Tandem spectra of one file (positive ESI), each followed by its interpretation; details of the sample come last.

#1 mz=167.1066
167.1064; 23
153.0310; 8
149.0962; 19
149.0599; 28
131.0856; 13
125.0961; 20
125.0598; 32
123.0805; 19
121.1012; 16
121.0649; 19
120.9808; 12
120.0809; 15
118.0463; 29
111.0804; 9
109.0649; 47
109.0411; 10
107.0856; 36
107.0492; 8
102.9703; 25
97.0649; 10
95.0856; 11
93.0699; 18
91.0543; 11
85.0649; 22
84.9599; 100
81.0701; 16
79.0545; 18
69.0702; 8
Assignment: Mass differences fit H2O to 149.0962, C3H6 to 125.0598, C2H6O to 121.0649, C2H4O2 to 107.0856. By mass alone: 149.0962 C10H13O+, 125.0598 C7H9O2+, 121.0649 C8H9O+, 120.0809 C8H10N+, 109.0649 C7H9O+, 107.0856 C8H11+, 107.0492 C7H7O+, 97.0649 C6H9O+, 95.0856 C7H11+, 93.0699 C7H9+, 91.0543 C7H7+, 85.0649 C5H9O+, 81.0701 C6H9+, 79.0545 C6H7+, 69.0702 C5H9+. Commonly read as 120.0809 (phenylalanine immonium), though other structures fit. Eluted at 0.8 min.

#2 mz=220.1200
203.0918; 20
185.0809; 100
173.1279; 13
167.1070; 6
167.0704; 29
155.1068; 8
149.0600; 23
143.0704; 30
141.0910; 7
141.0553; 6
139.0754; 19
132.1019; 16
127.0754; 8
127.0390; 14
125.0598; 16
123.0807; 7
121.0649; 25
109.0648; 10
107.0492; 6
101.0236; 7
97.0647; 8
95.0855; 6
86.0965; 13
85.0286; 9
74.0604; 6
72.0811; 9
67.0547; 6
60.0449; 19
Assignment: By mass alone: 155.1068 C9H15O2+, 143.0704 C7H11O3+, 127.0754 C7H11O2+, 101.0236 C4H5O3+, 95.0855 C7H11+, 86.0965 C5H12N+, 85.0286 C4H5O2+, 74.0604 C3H8NO+, 72.0811 C4H10N+, 67.0547 C5H7+, 60.0449 C2H6NO+. Eluted at 0.8 min.

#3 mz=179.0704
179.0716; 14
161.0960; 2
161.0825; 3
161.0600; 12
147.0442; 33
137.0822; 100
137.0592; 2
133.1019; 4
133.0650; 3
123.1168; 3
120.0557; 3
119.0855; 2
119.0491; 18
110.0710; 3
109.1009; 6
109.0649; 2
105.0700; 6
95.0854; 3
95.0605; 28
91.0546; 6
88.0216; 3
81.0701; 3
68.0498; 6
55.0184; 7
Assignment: The ion is C10H11O3+. Much of the strong signal is not assigned to this ion. Eluted at 0.5 min.

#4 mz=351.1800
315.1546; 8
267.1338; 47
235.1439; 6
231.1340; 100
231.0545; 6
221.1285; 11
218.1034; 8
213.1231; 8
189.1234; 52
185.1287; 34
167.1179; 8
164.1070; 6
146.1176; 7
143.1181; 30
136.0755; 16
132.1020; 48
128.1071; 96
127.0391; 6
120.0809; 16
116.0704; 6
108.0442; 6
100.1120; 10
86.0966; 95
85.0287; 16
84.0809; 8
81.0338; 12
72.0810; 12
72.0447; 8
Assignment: By mass alone: 146.1176 C7H16NO2+, 143.1181 C7H15N2O+, 132.1020 C6H14NO2+, 128.1071 C7H14NO+, 127.0391 C6H7O3+, 120.0809 C8H10N+, 116.0704 C5H10NO2+, 100.1120 C6H14N+, 86.0966 C5H12N+, 85.0287 C4H5O2+, 84.0809 C5H10N+, 81.0338 C5H5O+, 72.0810 C4H10N+, 72.0447 C3H6NO+. Commonly read as 120.0809 (phenylalanine immonium), 86.0966 (leucine or isoleucine immonium), though other structures fit. Eluted at 0.7 min.

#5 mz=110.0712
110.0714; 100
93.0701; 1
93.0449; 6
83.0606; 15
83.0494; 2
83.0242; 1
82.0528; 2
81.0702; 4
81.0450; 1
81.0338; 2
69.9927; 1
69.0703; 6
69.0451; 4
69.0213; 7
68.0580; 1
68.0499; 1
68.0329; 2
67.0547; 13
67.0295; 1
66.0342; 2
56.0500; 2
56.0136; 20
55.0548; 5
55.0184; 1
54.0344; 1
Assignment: Ion C5H8N3+, likely [M+H]+ of C5H7N3; structure open. Eluted at 0.5 min.

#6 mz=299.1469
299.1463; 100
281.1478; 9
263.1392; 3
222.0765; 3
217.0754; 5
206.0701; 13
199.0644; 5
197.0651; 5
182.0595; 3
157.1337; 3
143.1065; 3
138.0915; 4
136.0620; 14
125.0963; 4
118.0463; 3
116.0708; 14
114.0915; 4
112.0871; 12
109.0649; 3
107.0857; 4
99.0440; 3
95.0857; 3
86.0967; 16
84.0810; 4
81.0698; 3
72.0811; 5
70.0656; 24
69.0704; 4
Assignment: By mass alone: 157.1337 C8H17N2O+, 138.0915 C8H12NO+, 116.0708 C5H10NO2+, 114.0915 C6H12NO+, 112.0871 C5H10N3+, 109.0649 C7H9O+, 107.0857 C8H11+, 95.0857 C7H11+, 86.0967 C5H12N+, 84.0810 C5H10N+, 81.0698 C6H9+, 72.0811 C4H10N+, 70.0656 C4H8N+, 69.0704 C5H9+. Commonly read as 86.0967 (leucine or isoleucine immonium), 70.0656 (proline immonium), though other structures fit. Eluted at 1.0 min.

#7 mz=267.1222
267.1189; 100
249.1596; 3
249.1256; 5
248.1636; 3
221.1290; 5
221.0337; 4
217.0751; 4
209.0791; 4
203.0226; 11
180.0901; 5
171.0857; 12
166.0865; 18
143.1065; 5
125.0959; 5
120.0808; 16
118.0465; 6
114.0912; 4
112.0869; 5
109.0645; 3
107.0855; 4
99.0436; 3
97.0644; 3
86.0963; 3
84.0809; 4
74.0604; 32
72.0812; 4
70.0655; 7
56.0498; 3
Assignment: By mass alone: 120.0808 C8H10N+, 112.0869 C5H10N3+, 107.0855 C8H11+, 86.0963 C5H12N+, 84.0809 C5H10N+, 74.0604 C3H8NO+, 72.0812 C4H10N+, 70.0655 C4H8N+, 56.0498 C3H6N+. Commonly read as 120.0808 (phenylalanine immonium), 70.0655 (proline immonium), though other structures fit. Eluted at 0.9 min.

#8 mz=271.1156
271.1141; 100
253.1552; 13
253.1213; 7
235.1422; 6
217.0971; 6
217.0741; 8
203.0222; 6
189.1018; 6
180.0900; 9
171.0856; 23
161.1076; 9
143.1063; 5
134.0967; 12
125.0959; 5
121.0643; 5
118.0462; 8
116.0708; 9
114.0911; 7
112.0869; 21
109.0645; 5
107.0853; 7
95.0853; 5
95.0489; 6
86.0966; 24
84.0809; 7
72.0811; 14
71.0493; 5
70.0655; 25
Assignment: By mass alone: 161.1076 C10H13N2+, 134.0967 C9H12N+, 116.0708 C5H10NO2+, 112.0869 C5H10N3+, 107.0853 C8H11+, 95.0853 C7H11+, 86.0966 C5H12N+, 84.0809 C5H10N+, 72.0811 C4H10N+, 71.0493 C4H7O+, 70.0655 C4H8N+. Commonly read as 86.0966 (leucine or isoleucine immonium), 84.0809 (lysine or pipecolate immonium), 70.0655 (proline immonium), though other structures fit. Eluted at 0.9 min.

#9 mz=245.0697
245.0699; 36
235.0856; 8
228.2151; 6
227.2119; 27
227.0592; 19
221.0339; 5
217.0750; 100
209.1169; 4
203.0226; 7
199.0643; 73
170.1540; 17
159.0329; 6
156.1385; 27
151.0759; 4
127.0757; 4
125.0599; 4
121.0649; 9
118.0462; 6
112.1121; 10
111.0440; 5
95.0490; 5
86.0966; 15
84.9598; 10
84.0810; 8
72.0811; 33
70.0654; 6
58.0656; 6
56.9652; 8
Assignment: Ranked ion formulas (unconfirmed): C10H14ClN2O3+ 0.10. Mass differences fit H2O to 227.0592, CO to 217.0750, CH2O2 to 199.0643. By mass alone: 121.0649 C8H9O+, 112.1121 C7H14N+, 86.0966 C5H12N+, 84.0810 C5H10N+, 72.0811 C4H10N+, 70.0654 C4H8N+, 58.0656 C3H8N+. Commonly read as 86.0966 (leucine or isoleucine immonium), though other structures fit. Eluted at 0.8 min.

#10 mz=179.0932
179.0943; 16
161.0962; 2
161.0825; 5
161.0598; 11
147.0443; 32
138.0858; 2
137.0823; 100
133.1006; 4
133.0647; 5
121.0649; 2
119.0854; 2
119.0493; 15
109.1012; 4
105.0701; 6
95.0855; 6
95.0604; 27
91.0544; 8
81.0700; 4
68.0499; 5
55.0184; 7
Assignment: Ion C8H11N4O+, likely [M+H]+ of C8H10N4O; structure open. This scan alone may not settle the call. Eluted at 0.5 min.
Annotated peaks: 179.0943: C8H11N4O+ (precursor) | 161.0825: C8H9N4+ (loss of H2O) | 137.0823: C6H9N4+ (loss of C2H2O) | 95.0604: C5H7N2+ (loss of C3H4N2O) | 81.0700: C6H9+ (loss of C2H2N4O) | 68.0499: C4H6N+ | 55.0184: C3H3O+

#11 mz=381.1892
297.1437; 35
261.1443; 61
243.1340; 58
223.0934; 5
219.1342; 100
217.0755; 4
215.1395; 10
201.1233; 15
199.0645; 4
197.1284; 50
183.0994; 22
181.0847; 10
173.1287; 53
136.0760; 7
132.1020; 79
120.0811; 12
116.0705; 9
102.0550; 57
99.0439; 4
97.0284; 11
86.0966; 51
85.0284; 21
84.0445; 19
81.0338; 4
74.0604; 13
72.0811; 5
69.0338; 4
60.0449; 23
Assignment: Ion C15H29N2O9+, likely [M+H]+ of C15H28N2O9; structure open. Eluted at 0.9 min.
Annotated peaks: 297.1437: C14H21N2O5+ (loss of CH8O4) | 261.1443: C11H21N2O5+ | 243.1340: C11H19N2O4+ | 223.0934: C7H15N2O6+ | 219.1342: C9H19N2O4+ | 215.1395: C10H19N2O3+ | 201.1233: C9H17N2O3+ | 197.1284: C10H17N2O2+ | 173.1287: C8H17N2O2+ | 136.0760: C8H10NO+ | 132.1020: C6H14NO2+ | 120.0811: C8H10N+ | 116.0705: C5H10NO2+ | 102.0550: C4H8NO2+ | 99.0439: C5H7O2+ | 97.0284: C5H5O2+ | 86.0966: C5H12N+ | 85.0284: C4H5O2+ | 84.0445: C4H6NO+ | 81.0338: C5H5O+ | 74.0604: C3H8NO+ | 72.0811: C4H10N+ | 69.0338: C4H5O+ | 60.0449: C2H6NO+

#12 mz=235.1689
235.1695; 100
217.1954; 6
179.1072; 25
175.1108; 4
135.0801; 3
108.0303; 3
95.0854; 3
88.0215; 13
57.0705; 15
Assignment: [M+H]+ of C15H22O2; probably 3,5-Ditert-butyl-4-hydroxybenzaldehyde, CC(C)(C)c1cc(C=O)cc(C(C)(C)C)c1O or a near isomer. Eluted at 0.5 min.
Annotated peaks: 235.1695: C15H23O2+ (precursor) | 179.1072: C11H15O2+ (loss of C4H8) | 135.0801: C9H11O+ | 95.0854: C7H11+ | 57.0705: C4H9+
Possible structures for C15H22O2 [M+H]+ (probability): 3,5-Ditert-butyl-4-hydroxybenzaldehyde, CC(C)(C)c1cc(C=O)cc(C(C)(C)C)c1O (0.48) | 3,5-Di-tert-butylsalicylaldehyde, CC(C)(C)c1cc(C=O)c(O)c(C(C)(C)C)c1 (0.09) | not listed (0.43)

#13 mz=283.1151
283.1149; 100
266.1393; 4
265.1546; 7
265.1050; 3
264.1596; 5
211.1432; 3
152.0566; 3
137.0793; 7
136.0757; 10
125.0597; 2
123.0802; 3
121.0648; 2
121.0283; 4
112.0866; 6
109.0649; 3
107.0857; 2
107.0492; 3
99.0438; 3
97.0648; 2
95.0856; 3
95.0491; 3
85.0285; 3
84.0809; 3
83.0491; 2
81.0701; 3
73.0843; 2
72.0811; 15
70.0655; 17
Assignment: Ranked ion formulas (unconfirmed): C10H15N6O4+ 0.77. If right, neutral C10H14N6O4, [M+H]+. Assuming C10H15N6O4+: peaks explained: 265.1050 C10H13N6O3+, 152.0566 C5H6N5O+, 112.0866 C5H10N3+, 99.0438 C5H7O2+, 97.0648 C6H9O+, 95.0491 C6H7O+, 85.0285 C4H5O2+, 84.0809 C5H10N+, 83.0491 C5H7O+, 81.0701 C6H9+, 72.0811 C4H10N+, 70.0655 C4H8N+. Mass differences fit H2O to 265.1050. Eluted at 0.7 min.

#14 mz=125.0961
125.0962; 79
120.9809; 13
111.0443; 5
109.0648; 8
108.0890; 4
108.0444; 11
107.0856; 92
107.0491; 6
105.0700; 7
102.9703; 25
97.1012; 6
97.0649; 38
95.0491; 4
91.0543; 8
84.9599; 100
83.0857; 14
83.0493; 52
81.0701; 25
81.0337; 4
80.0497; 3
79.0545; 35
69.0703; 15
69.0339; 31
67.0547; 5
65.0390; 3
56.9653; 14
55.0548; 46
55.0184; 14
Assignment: Ion formula probably C8H13O+. May be an in-source fragment. Eluted at 0.7 min.
Annotated peaks: 109.0648: C7H9O+ (loss of CH4) | 107.0856: C8H11+ (loss of H2O) | 97.1012: C7H13+ (loss of CO) | 97.0649: C6H9O+ (loss of C2H4) | 95.0491: C6H7O+ (loss of C2H6) | 91.0543: C7H7+ (loss of CH6O) | 83.0857: C6H11+ (loss of C2H2O) | 83.0493: C5H7O+ (loss of C3H6) | 81.0701: C6H9+ (loss of C2H4O) | 79.0545: C6H7+ (loss of C2H6O) | 69.0703: C5H9+ (loss of C3H4O) | 69.0339: C4H5O+ (loss of C4H8) | 67.0547: C5H7+ (loss of C3H6O) | 55.0548: C4H7+ (loss of C4H6O) | 55.0184: C3H3O+ (loss of C5H10)

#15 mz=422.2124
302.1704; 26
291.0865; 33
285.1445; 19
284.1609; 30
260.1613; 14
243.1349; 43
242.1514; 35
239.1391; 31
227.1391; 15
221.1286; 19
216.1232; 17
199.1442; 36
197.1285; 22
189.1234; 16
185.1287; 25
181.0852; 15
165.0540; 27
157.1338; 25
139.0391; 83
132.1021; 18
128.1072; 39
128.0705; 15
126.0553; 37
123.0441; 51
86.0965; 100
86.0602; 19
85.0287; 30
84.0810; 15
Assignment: Ion formula probably C17H32N3O9+. Another ion of the same compound would help confirm this. Eluted at 0.9 min.
Annotated peaks: 302.1704: C13H24N3O5+ | 285.1445: C13H21N2O5+ | 284.1609: C13H22N3O4+ | 260.1613: C11H22N3O4+ | 243.1349: C11H19N2O4+ | 239.1391: C12H19N2O3+ | 227.1391: C11H19N2O3+ | 221.1286: C12H17N2O2+ | 216.1232: C10H18NO4+ | 199.1442: C10H19N2O2+ | 197.1285: C10H17N2O2+ | 189.1234: C8H17N2O3+ | 185.1287: C9H17N2O2+ | 181.0852: C10H13O3+ | 165.0540: C9H9O3+ | 157.1338: C8H17N2O+ | 139.0391: C7H7O3+ | 132.1021: C6H14NO2+ | 128.1072: C7H14NO+ | 128.0705: C6H10NO2+ | 126.0553: C6H8NO2+ | 123.0441: C7H7O2+ | 86.0965: C5H12N+ | 86.0602: C4H8NO+ | 85.0287: C4H5O2+ | 84.0810: C5H10N+

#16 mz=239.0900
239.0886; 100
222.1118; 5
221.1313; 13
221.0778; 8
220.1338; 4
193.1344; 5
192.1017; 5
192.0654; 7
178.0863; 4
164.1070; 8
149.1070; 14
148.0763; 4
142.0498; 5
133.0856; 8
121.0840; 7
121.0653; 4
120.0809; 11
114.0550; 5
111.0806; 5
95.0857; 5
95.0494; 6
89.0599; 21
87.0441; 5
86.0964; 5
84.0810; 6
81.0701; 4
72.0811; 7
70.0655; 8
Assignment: By mass alone: 121.0653 C8H9O+, 120.0809 C8H10N+, 114.0550 C5H8NO2+, 111.0806 C7H11O+, 95.0857 C7H11+, 95.0494 C6H7O+, 89.0599 C4H9O2+, 87.0441 C4H7O2+, 86.0964 C5H12N+, 84.0810 C5H10N+, 81.0701 C6H9+, 72.0811 C4H10N+, 70.0655 C4H8N+. Commonly read as 120.0809 (phenylalanine immonium), 89.0599 (polyethylene glycol unit), 86.0964 (leucine or isoleucine immonium), though other structures fit. Eluted at 0.7 min.

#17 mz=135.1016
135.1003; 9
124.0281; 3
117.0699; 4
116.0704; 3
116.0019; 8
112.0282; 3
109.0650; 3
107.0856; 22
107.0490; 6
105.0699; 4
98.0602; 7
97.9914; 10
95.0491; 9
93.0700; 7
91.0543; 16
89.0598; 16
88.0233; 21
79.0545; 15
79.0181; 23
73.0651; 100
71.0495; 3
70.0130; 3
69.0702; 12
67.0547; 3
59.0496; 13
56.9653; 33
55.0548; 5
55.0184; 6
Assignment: [M+H]+ of C6H14O3; best candidate, uncertain: 2-(2-Ethoxyethoxy)ethanol, CCOCCOCCO. Likely class: Organooxygen compounds. Eluted at 0.8 min.
Annotated peaks: 135.1003: C6H15O3+ (precursor) | 89.0598: C4H9O2+ (loss of C2H6O) | 73.0651: C4H9O+ (loss of C2H6O2) | 69.0702: C5H9+ (loss of CH6O3) | 59.0496: C3H7O+ (loss of C3H8O2) | 55.0548: C4H7+ (loss of C2H8O3) | 55.0184: C3H3O+ (loss of C3H12O2)
Possible structures for C6H14O3 [M+H]+ (probability): 2-(2-Ethoxyethoxy)ethanol, CCOCCOCCO (0.52) | 2-(1-ethoxyethoxy)ethanol, CCOC(C)OCCO (0.04) | not listed (0.44)

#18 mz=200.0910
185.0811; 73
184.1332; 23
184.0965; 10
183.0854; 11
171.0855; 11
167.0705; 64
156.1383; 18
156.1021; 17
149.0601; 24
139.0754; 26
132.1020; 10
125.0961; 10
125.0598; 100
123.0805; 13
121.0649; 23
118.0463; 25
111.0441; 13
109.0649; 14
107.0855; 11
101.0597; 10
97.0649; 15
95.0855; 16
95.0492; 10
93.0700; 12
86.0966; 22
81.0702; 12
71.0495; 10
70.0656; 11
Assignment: Ion formula probably C9H14NO4+. This scan alone may not settle the call. Eluted at 1.0 min.
Annotated peaks: 156.1021: C8H14NO2+ (loss of CO2) | 139.0754: C8H11O2+ (loss of CH3NO2) | 125.0598: C7H9O2+ (loss of C2H5NO2) | 121.0649: C8H9O+ (loss of CH5NO3) | 111.0441: C6H7O2+ (loss of C3H7NO2) | 109.0649: C7H9O+ (loss of C2H5NO3) | 107.0855: C8H11+ (loss of CH3NO4) | 101.0597: C5H9O2+ (loss of C4H5NO2) | 97.0649: C6H9O+ | 95.0855: C7H11+ | 95.0492: C6H7O+ | 93.0700: C7H9+ | 86.0966: C5H12N+ | 81.0702: C6H9+ | 71.0495: C4H7O+ | 70.0656: C4H8N+

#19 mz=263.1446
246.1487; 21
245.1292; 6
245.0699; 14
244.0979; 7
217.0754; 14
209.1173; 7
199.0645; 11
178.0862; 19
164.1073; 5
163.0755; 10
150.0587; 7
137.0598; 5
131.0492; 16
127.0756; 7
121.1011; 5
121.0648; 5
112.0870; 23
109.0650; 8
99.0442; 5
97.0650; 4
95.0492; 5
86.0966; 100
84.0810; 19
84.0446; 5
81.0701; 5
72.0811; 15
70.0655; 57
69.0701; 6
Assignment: By mass alone: 127.0756 C7H11O2+, 95.0492 C6H7O+, 84.0810 C5H10N+, 72.0811 C4H10N+, 70.0655 C4H8N+, 69.0701 C5H9+. Commonly read as 84.0810 (lysine or pipecolate immonium), 70.0655 (proline immonium), though other structures fit. Eluted at 0.7 min.

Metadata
Species: Homo sapiens
Acquired on: Q Exactive
Extract: ethanol-water (9:1)
Clinical group: healthy
Material: feces
Method: C18 positive ESI, Q Exactive
Title: Amerindians UrbanizationGradient
